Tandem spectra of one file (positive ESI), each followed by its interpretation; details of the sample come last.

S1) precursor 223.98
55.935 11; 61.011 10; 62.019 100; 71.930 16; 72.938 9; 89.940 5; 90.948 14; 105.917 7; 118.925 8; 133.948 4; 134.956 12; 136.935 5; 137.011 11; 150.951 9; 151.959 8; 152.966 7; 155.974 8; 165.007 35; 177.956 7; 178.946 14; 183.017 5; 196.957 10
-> Reads as inorganic or metal-containing ion. Retention time: 89 s.

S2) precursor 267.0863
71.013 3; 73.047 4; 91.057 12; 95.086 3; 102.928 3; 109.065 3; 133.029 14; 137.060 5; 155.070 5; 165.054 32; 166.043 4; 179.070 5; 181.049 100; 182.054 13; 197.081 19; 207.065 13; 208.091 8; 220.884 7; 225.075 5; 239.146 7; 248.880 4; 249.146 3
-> No confident formula. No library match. Retention time: 118 s.

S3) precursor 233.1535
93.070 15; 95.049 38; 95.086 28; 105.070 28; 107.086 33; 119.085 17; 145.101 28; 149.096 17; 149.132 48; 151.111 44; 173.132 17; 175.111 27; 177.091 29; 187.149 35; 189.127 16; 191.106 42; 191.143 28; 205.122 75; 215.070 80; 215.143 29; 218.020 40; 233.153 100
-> By mass alone: 119.085 C9H11+, 107.086 C8H11+, 105.070 C8H9+, 95.086 C7H11+, 95.049 C6H7O+, 93.070 C7H9+. No confident formula. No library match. Retention time: 169 s.

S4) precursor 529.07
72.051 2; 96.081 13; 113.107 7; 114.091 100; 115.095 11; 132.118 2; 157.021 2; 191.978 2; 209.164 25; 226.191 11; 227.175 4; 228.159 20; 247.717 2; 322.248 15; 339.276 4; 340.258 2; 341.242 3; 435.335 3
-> By mass alone: 113.107 C6H13N2+, 96.081 C6H10N+. No confident formula. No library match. Retention time: 172 s.

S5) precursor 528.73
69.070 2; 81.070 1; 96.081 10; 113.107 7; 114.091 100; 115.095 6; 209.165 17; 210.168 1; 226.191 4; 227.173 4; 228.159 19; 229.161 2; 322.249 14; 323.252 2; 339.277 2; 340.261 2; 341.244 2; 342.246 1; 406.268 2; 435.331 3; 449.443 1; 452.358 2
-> By mass alone: 113.107 C6H13N2+, 96.081 C6H10N+. No confident formula. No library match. Retention time: 172 s.

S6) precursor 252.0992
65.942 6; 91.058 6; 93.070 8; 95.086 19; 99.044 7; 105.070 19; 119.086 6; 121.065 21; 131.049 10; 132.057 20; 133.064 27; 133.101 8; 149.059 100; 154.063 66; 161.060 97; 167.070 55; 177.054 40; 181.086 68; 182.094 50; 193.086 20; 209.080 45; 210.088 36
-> By mass alone: 119.086 C9H11+, 105.070 C8H9+, 95.086 C7H11+, 93.070 C7H9+. No confident formula. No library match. Retention time: 192 s.

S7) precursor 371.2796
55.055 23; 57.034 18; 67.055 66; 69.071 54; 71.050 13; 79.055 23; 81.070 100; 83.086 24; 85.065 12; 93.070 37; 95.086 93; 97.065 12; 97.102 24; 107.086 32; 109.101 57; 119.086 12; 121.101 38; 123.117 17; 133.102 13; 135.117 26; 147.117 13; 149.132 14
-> By mass alone: 119.086 C9H11+, 109.101 C8H13+, 107.086 C8H11+, 97.102 C7H13+, 97.065 C6H9O+, 95.086 C7H11+, 93.070 C7H9+, 85.065 C5H9O+, 83.086 C6H11+, 81.070 C6H9+, 79.055 C6H7+, 71.050 C4H7O+, 69.071 C5H9+, 67.055 C5H7+, 57.034 C3H5O+, 55.055 C4H7+. No confident formula. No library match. Retention time: 196 s.

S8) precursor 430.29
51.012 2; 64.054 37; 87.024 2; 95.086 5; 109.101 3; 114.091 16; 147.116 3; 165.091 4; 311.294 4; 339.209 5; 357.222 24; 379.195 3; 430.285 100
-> By mass alone: 109.101 C8H13+, 95.086 C7H11+. No confident formula. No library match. Retention time: 196 s.

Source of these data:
Organism: Euphorbiaceae
MS platform: Q-Exactive Plus
Preparation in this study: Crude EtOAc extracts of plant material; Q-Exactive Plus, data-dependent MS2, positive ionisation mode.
Sample metadata: material: plant crude extract; extract: ethyl acetate; method: Q-Exactive Plus, ddMS2, positive mode; setting: New Caledonia
Study: New Caledonian Euphorbiaceae part1
Repository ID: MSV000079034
